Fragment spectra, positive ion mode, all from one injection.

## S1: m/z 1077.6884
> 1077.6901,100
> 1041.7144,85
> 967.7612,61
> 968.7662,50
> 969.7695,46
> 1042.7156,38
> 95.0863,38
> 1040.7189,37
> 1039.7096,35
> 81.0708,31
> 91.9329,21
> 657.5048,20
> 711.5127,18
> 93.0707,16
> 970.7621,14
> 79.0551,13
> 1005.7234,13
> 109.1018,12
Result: Mass differences fit HCl to 1041.7144. By mass alone: 109.1018 C8H13+, 95.0863 C7H11+, 93.0707 C7H9+, 81.0708 C6H9+, 79.0551 C6H7+. RT 872 s.

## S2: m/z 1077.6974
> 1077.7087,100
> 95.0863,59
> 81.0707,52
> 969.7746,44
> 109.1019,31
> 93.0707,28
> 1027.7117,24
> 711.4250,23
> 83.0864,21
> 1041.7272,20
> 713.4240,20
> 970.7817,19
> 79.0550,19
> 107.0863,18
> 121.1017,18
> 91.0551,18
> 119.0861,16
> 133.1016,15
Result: Mass differences fit HCl to 1041.7272. By mass alone: 133.1016 C10H13+, 121.1017 C9H13+, 119.0861 C9H11+, 109.1019 C8H13+, 107.0863 C8H11+, 95.0863 C7H11+, 93.0707 C7H9+, 91.0551 C7H7+, 83.0864 C6H11+, 81.0707 C6H9+, 79.0550 C6H7+. Commonly read as 91.0551 (benzyl or tropylium), though other structures fit. RT 892 s.

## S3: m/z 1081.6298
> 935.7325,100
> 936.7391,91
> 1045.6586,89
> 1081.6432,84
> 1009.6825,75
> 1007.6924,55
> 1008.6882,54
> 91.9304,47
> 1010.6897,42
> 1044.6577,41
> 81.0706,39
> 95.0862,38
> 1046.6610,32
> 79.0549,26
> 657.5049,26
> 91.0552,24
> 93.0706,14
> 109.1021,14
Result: Mass differences fit HCl to 1045.6586. By mass alone: 109.1021 C8H13+, 95.0862 C7H11+, 93.0706 C7H9+, 91.0552 C7H7+, 81.0706 C6H9+, 79.0549 C6H7+. Commonly read as 91.0552 (benzyl or tropylium), though other structures fit. RT 881 s.

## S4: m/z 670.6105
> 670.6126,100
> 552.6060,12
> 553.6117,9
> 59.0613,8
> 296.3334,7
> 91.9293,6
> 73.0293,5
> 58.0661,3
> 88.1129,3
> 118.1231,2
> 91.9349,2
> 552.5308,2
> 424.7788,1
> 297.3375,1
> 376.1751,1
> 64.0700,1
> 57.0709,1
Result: Composition C42H81NNaO3+; not identified further. This ion alone may not settle the call. RT 873 s.

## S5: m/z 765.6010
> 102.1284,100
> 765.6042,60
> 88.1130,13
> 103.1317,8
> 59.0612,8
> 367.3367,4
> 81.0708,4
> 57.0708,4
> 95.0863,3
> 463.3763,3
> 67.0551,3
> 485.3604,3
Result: Best ion formula, uncertain: C47H82NaO6+. This ion alone may not settle the call. Much of the strong signal is not assigned to this ion. RT 885 s.

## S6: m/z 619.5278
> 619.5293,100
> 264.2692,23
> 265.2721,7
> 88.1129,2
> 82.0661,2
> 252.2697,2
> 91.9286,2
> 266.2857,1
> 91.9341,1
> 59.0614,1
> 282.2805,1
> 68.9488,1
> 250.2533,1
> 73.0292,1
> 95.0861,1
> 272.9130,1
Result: Composition C37H72NaO5+; not identified further. This ion alone may not settle the call. RT 890 s.

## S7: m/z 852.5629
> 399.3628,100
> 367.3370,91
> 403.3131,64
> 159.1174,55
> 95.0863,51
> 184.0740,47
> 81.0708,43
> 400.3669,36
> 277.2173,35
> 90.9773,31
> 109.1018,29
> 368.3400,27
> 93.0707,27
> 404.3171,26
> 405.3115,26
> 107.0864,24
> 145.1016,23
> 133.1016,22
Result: By mass alone: 159.1174 C12H15+, 145.1016 C11H13+, 133.1016 C10H13+, 109.1018 C8H13+, 107.0864 C8H11+, 95.0863 C7H11+, 93.0707 C7H9+, 81.0708 C6H9+. RT 893 s.

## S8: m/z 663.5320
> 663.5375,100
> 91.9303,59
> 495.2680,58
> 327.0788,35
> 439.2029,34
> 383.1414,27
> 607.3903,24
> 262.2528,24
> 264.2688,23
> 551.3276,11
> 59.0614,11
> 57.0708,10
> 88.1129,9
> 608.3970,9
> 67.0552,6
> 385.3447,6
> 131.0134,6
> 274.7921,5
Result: Best ion formula, uncertain: C39H76KO5+. This ion alone may not settle the call. Much of the strong signal is not assigned to this ion. RT 892 s.

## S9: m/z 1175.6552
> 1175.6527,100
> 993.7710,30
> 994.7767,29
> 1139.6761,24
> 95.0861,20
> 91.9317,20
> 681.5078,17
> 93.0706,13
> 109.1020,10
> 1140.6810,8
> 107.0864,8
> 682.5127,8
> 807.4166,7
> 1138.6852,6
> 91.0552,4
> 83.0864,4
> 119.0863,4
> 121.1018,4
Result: By mass alone: 121.1018 C9H13+, 119.0863 C9H11+, 109.1020 C8H13+, 107.0864 C8H11+, 95.0861 C7H11+, 93.0706 C7H9+, 91.0552 C7H7+, 83.0864 C6H11+. RT 878 s.

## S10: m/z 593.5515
> 593.5512,100 C38H73O4+ (precursor)
> 71.0864,44 C5H11+
> 95.0862,39 C7H11+
> 57.0709,36 C4H9+
> 81.0707,26 C6H9+
> 310.3104,24
> 85.1020,23 C6H13+
> 91.9336,20
> 83.0863,18 C6H11+
> 67.0551,11 C5H7+
> 91.9278,10
> 97.1019,9 C7H13+
> 59.0613,8
> 109.1019,8 C8H13+
> 88.1130,6
> 327.3387,5
> 111.1176,5 C8H15+
> 122.9420,4
Result: Best ion formula, uncertain: C38H73O4+. RT 880 s.

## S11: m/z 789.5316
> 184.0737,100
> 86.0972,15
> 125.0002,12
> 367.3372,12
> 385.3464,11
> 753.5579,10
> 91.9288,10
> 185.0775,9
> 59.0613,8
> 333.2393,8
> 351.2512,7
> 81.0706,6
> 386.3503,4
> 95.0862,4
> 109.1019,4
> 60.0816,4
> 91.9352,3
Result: By mass alone: 86.0972 C5H12N+, 81.0706 C6H9+, 59.0613 C2H7N2+. RT 880 s.

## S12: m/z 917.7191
> 917.7231,100 C57H98NaO7+ (precursor)
> 319.2252,31 C18H32NaO3+
> 637.4767,26
> 81.0708,17 C6H9+
> 91.9294,9
> 95.0862,7 C7H11+
> 638.4911,6
> 67.0550,6 C5H7+
> 317.2091,5 C18H30NaO3+
> 69.0708,5 C5H9+
> 101.9708,4
> 66.0055,3
Result: Best ion formula, uncertain: C57H98NaO7+. RT 886 s.

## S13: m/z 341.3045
> 341.3058,100 C21H41O3+ (precursor)
> 301.1418,43
> 57.0709,36 C4H9+
> 71.0864,35 C5H11+
> 85.1020,21 C6H13+
> 95.0863,16 C7H11+
> 81.0707,13 C6H9+
> 57.0345,9 C3H5O+
> 83.0864,8 C6H11+
> 109.1018,8 C8H13+
> 97.1018,7 C7H13+
> 67.0552,7 C5H7+
> 69.0709,7 C5H9+
> 123.1175,3 C9H15+
> 89.0602,3
> 91.9302,3
> 55.0551,3 C4H7+
> 285.2799,3 C18H37O2+
Result: Best ion formula, uncertain: C21H41O3+. May be an in-source fragment. Estimated probability 0.79. RT 892 s.

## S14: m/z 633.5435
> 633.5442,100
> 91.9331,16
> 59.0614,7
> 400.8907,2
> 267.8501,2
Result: Composition C38H74NaO5+; not identified further. This ion alone may not settle the call. RT 880 s.

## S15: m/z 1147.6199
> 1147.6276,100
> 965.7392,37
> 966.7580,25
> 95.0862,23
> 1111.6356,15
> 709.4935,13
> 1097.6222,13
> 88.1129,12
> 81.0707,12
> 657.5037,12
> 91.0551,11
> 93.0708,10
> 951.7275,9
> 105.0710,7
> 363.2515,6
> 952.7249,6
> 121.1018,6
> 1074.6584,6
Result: By mass alone: 121.1018 C9H13+, 105.0710 C8H9+, 95.0862 C7H11+, 93.0708 C7H9+, 91.0551 C7H7+, 88.1129 C5H14N+, 81.0707 C6H9+. Commonly read as 91.0551 (benzyl or tropylium), though other structures fit. RT 878 s.

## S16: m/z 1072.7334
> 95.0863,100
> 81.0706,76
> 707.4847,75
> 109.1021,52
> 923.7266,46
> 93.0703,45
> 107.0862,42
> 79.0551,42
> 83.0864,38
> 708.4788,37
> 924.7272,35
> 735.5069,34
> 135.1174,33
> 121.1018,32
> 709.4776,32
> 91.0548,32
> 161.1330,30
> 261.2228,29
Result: By mass alone: 161.1330 C12H17+, 135.1174 C10H15+, 121.1018 C9H13+, 109.1021 C8H13+, 107.0862 C8H11+, 95.0863 C7H11+, 93.0703 C7H9+, 91.0548 C7H7+, 83.0864 C6H11+, 81.0706 C6H9+, 79.0551 C6H7+. Commonly read as 91.0548 (benzyl or tropylium), though other structures fit. RT 873 s.

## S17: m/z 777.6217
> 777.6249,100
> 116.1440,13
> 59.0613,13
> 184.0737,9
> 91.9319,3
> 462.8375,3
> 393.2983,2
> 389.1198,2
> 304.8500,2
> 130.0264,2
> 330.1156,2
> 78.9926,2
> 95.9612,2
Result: By mass alone: 116.1440 C7H18N+, 59.0613 C2H7N2+. RT 872 s.

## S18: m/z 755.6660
> 59.0613,100 C2H7N2+
> 91.9328,15
> 619.5241,11
Result: Best ion formula, uncertain: C48H87N2O4+. This ion alone may not settle the call. Estimated probability 0.51. RT 887 s.

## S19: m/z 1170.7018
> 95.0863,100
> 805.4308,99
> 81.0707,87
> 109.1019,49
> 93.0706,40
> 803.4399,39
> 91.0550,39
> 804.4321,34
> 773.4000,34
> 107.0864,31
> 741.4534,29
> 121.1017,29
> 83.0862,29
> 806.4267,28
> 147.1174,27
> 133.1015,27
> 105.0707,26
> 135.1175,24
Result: By mass alone: 147.1174 C11H15+, 135.1175 C10H15+, 133.1015 C10H13+, 121.1017 C9H13+, 109.1019 C8H13+, 107.0864 C8H11+, 105.0707 C8H9+, 95.0863 C7H11+, 93.0706 C7H9+, 91.0550 C7H7+, 83.0862 C6H11+, 81.0707 C6H9+. Commonly read as 91.0550 (benzyl or tropylium), though other structures fit. RT 876 s.

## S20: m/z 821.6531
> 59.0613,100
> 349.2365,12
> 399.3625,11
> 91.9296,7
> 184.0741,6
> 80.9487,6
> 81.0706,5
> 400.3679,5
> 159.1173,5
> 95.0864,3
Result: By mass alone: 81.0706 C6H9+, 59.0613 C2H7N2+. RT 891 s.

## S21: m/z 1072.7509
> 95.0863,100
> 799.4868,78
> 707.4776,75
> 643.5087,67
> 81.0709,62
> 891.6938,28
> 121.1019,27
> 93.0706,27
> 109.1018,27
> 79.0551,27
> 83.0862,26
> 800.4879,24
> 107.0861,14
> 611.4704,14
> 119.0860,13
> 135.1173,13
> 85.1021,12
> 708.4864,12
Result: By mass alone: 135.1173 C10H15+, 121.1019 C9H13+, 119.0860 C9H11+, 109.1018 C8H13+, 107.0861 C8H11+, 95.0863 C7H11+, 93.0706 C7H9+, 85.1021 C6H13+, 83.0862 C6H11+, 81.0709 C6H9+, 79.0551 C6H7+. RT 890 s.

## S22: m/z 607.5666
> 607.5671,100 C39H75O4+ (precursor)
> 71.0864,49 C5H11+
> 57.0708,43 C4H9+
> 95.0863,34 C7H11+
> 85.1020,30 C6H13+
> 81.0707,26 C6H9+
> 109.1018,16 C8H13+
> 97.1018,15 C7H13+
> 83.0863,15 C6H11+
> 67.0551,15 C5H7+
> 69.0708,11 C5H9+
> 123.1173,9 C9H15+
> 111.1174,6 C8H15+
> 55.0552,5 C4H7+
> 267.2697,3 C18H35O+
> 91.9327,3
> 59.0613,3
> 137.1333,2 C10H17+
Result: Ion C39H75O4+, likely [M+H-H2O]+ of C39H76O5; structure open. Estimated probability 0.88. RT 891 s.

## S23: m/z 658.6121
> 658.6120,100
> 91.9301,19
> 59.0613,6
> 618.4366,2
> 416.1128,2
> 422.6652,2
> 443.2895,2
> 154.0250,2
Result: Composition C41H81NNaO3+; not identified further. This ion alone may not settle the call. RT 890 s.

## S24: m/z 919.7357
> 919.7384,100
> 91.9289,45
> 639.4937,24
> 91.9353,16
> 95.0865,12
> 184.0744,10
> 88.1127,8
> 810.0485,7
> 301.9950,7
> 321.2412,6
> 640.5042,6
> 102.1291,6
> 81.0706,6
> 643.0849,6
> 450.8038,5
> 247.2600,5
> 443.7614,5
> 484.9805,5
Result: Best ion formula, uncertain: C57H100NaO7+. A better scan would help confirm this. RT 878 s.

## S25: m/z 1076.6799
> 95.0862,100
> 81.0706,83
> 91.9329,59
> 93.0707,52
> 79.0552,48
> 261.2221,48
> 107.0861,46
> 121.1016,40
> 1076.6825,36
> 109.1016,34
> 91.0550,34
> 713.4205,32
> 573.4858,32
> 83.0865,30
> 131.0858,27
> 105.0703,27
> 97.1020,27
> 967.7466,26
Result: By mass alone: 131.0858 C10H11+, 121.1016 C9H13+, 109.1016 C8H13+, 107.0861 C8H11+, 105.0703 C8H9+, 97.1020 C7H13+, 95.0862 C7H11+, 93.0707 C7H9+, 91.0550 C7H7+, 83.0865 C6H11+, 81.0706 C6H9+, 79.0552 C6H7+. Commonly read as 91.0550 (benzyl or tropylium), though other structures fit. RT 882 s.

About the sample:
Source: Homo sapiens
Acquired on: Q-Exactive
Preparation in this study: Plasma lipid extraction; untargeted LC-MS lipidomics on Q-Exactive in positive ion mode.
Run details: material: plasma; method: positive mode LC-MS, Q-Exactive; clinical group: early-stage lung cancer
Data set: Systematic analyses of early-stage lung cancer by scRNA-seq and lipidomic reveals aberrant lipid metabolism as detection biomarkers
